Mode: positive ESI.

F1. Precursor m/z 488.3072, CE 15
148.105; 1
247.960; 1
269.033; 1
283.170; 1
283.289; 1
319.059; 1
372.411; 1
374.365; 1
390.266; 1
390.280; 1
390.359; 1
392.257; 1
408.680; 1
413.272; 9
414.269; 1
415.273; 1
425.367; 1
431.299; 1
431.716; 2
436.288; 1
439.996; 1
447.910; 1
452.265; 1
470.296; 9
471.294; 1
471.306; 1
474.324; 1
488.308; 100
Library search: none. Formula: undetermined. Precursor loses H2O to 470.296, C2H5NO2 to 413.272. It comes off at 555 s.

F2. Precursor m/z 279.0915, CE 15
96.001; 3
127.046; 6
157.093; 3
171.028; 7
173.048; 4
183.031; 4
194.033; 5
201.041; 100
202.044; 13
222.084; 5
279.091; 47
Likely Triphenylphosphine oxide, O=P(c1ccccc1)(c1ccccc1)c1ccccc1 (C18H15OP, [M+H]+). Some main peaks are unassigned, so the spectrum may be mixed. It comes off at 558 s.

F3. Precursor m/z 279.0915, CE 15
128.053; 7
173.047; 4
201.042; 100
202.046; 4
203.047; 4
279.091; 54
Likely Triphenylphosphine oxide, O=P(c1ccccc1)(c1ccccc1)c1ccccc1 (C18H15OP, [M+H]+). Some main peaks are unassigned, so the spectrum may be mixed. It comes off at 558 s.

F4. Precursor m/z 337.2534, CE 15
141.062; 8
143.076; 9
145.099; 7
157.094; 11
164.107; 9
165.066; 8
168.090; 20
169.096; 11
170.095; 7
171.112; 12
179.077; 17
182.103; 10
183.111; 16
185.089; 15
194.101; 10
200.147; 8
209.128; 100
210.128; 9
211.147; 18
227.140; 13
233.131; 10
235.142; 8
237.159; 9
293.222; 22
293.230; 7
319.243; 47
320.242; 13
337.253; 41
Best ion formula, uncertain: C24H33O+. This spectrum alone may not be enough to confirm it. Some main peaks are unassigned, so the spectrum may be mixed. It comes off at 555 s.

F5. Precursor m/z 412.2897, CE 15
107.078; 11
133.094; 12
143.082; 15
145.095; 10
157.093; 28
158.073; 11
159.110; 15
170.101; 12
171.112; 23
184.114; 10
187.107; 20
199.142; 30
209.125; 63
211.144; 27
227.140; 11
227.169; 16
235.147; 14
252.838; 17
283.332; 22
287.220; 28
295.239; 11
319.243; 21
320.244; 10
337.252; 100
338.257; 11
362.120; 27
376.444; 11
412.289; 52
Best ion formula, uncertain: C19H42NO8+. This spectrum alone may not be enough to confirm it. Some main peaks are unassigned, so the spectrum may be mixed. It comes off at 559 s.

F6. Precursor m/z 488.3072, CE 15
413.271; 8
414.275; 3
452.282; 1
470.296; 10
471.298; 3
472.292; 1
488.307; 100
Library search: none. Formula: undetermined. Precursor loses H2O to 470.296, C2H5NO2 to 413.271. It comes off at 554 s.

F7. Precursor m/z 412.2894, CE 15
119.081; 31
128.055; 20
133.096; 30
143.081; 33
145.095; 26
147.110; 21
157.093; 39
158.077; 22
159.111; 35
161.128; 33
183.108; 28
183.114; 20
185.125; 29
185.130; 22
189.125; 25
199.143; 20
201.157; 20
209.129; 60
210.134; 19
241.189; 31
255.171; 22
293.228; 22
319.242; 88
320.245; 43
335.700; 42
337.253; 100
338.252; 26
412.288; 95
Best ion formula, uncertain: C19H42NO8+. This spectrum alone may not be enough to confirm it. Some main peaks are unassigned, so the spectrum may be mixed. It comes off at 558 s.

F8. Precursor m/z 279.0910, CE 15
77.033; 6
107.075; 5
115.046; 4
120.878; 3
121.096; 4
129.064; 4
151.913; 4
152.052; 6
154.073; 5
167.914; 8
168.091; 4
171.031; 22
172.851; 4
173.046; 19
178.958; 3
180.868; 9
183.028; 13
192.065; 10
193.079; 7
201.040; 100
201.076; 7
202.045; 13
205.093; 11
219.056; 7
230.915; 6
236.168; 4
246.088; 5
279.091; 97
Best ion formula, uncertain: C18H16OP+. Some main peaks are unassigned, so the spectrum may be mixed. It comes off at 559 s.

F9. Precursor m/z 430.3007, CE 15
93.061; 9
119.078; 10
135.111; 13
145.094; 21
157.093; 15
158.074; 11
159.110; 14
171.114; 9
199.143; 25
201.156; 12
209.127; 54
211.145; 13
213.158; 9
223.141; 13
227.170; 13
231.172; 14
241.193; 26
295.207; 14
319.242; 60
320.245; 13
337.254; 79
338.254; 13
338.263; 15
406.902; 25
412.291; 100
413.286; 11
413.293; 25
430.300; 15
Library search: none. Formula: undetermined. Precursor loses H2O to 412.291. It comes off at 558 s.

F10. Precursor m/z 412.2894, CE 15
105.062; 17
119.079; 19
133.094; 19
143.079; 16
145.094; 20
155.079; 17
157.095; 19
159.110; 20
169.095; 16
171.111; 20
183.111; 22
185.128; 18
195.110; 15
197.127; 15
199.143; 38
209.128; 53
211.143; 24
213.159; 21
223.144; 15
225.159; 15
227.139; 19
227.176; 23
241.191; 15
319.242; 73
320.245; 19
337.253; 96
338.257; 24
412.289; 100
Best ion formula, uncertain: C19H42NO8+. This spectrum alone may not be enough to confirm it. Some main peaks are unassigned, so the spectrum may be mixed. It comes off at 555 s.

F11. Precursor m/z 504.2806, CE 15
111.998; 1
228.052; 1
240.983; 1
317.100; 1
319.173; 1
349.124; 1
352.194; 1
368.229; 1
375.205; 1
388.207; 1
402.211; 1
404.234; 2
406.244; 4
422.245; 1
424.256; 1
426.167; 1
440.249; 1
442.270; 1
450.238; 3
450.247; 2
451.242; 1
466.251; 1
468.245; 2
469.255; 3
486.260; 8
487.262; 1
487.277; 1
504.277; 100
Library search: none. Formula: undetermined. Precursor loses 3 H2O to 450.247. It comes off at 555 s.

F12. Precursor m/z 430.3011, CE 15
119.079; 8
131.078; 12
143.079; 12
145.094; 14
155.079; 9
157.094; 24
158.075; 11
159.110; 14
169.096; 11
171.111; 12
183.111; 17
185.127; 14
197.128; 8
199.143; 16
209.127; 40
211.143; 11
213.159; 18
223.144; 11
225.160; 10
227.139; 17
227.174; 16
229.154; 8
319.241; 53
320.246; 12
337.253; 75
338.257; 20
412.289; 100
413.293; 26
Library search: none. Formula: undetermined. Precursor loses H2O to 412.289. It comes off at 554 s.

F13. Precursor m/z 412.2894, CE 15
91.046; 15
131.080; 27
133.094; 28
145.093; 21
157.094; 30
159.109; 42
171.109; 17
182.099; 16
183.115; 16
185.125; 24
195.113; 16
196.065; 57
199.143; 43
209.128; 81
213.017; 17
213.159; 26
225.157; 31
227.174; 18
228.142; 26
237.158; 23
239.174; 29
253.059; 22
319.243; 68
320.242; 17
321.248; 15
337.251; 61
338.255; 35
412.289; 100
Best ion formula, uncertain: C19H42NO8+. This spectrum alone may not be enough to confirm it. It comes off at 557 s.

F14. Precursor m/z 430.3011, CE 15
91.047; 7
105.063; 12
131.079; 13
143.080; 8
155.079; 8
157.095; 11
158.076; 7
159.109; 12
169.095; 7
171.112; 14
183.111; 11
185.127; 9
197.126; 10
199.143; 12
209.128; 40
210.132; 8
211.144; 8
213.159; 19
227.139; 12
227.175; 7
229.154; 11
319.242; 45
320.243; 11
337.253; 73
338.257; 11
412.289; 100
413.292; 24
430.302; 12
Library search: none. Formula: undetermined. Precursor loses H2O to 412.289. It comes off at 555 s.

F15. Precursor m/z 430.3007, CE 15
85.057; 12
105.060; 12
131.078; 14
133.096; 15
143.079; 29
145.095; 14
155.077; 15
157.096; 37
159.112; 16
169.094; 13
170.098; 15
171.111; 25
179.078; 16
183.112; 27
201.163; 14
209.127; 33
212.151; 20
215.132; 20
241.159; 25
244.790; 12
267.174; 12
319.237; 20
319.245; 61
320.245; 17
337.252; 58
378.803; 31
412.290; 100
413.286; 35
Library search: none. Formula: undetermined. Precursor loses H2O to 412.290. It comes off at 558 s.

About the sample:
Instrument: Waters SYNAPT G2-S
